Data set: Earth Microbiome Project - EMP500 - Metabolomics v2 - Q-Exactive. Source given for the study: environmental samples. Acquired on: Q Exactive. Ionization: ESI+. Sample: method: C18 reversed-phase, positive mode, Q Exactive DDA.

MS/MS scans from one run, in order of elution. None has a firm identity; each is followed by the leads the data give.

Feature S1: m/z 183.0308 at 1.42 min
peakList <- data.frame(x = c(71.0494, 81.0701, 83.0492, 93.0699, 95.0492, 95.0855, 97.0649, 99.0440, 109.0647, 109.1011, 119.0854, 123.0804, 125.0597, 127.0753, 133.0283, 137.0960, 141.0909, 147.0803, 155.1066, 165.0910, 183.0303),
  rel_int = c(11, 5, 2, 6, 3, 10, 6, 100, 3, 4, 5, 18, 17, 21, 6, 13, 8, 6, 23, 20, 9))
By mass alone: 71.0494 C4H7O+.

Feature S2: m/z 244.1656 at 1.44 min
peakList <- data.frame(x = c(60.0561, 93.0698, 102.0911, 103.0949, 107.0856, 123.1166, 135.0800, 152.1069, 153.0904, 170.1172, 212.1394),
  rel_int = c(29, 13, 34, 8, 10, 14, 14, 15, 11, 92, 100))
Tentative composition C11H22N3O3+.
Fragment ions: m/z 212.1394 C10H18N3O2+ loss of CH4O; m/z 170.1172 C9H16NO2+ loss of C2H6N2O; m/z 153.0904 C9H13O2+ loss of C2H9N3O; m/z 152.1069 C9H14NO+ loss of C2H8N2O2; m/z 135.0800 C9H11O+; m/z 123.1166 C9H15+; m/z 107.0856 C8H11+; m/z 102.0911 C5H12NO+; m/z 93.0698 C7H9+

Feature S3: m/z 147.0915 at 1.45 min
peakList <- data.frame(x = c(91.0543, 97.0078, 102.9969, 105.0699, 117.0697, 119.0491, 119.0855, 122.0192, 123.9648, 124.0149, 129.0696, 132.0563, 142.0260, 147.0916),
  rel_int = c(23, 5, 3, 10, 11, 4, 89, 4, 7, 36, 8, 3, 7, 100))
Likely formula C9H10N2 ([M+H]+, ion C9H11N2+).

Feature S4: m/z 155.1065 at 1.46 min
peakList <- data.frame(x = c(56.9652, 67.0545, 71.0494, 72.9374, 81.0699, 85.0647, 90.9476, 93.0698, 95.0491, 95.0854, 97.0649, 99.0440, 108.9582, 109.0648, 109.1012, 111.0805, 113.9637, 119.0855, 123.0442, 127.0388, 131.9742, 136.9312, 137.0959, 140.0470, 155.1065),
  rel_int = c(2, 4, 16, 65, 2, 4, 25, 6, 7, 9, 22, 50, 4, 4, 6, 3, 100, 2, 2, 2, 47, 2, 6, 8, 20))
Likely formula C9H14O2 ([M+H]+, ion C9H15O2+). Much of the strong signal is not assigned to this ion.

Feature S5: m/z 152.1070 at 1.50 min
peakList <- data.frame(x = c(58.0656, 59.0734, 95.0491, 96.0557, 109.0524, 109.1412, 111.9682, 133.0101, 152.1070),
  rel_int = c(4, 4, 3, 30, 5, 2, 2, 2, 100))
Tentative composition C9H14NO+. A better scan would help confirm this.

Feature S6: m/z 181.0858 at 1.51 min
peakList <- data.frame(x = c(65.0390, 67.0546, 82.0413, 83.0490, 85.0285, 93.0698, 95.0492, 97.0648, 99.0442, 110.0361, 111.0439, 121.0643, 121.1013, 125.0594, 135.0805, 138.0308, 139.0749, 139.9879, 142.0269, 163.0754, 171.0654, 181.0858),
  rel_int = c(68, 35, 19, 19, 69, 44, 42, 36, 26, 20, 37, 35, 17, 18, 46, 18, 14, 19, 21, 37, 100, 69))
Ion formula C10H13O3+; adduct and structure open. Possibly formed in the source.
Fragment ions: m/z 181.0858 C10H13O3+ precursor; m/z 163.0754 C10H11O2+ loss of H2O; m/z 139.0749 C8H11O2+ loss of C2H2O; m/z 138.0308 C7H6O3+•; m/z 135.0805 C9H11O+ loss of CH2O2; m/z 125.0594 C7H9O2+ loss of C3H4O; m/z 121.0643 C8H9O+ loss of C2H4O2; m/z 111.0439 C6H7O2+ loss of C4H6O; m/z 110.0361 C6H6O2+•; m/z 99.0442 C5H7O2+ loss of C5H6O; m/z 97.0648 C6H9O+ loss of C4H4O2; m/z 95.0492 C6H7O+ loss of C4H6O2; m/z 93.0698 C7H9+ loss of C3H4O3; m/z 85.0285 C4H5O2+ loss of C6H8O; m/z 83.0490 C5H7O+ loss of C5H6O2; m/z 67.0546 C5H7+; m/z 65.0390 C5H5+

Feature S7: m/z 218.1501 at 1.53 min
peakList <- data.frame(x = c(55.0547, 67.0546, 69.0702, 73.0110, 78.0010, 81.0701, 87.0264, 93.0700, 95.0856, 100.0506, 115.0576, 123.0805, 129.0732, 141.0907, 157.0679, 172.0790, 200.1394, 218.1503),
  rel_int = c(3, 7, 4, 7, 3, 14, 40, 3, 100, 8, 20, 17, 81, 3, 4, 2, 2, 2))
Tentative composition C9H20N3O3+.

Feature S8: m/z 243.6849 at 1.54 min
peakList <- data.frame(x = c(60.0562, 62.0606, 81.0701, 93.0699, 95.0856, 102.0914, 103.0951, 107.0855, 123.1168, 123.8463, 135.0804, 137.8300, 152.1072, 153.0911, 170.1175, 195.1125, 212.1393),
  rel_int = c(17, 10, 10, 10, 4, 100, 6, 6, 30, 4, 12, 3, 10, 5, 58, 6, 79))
No confident match or formula.
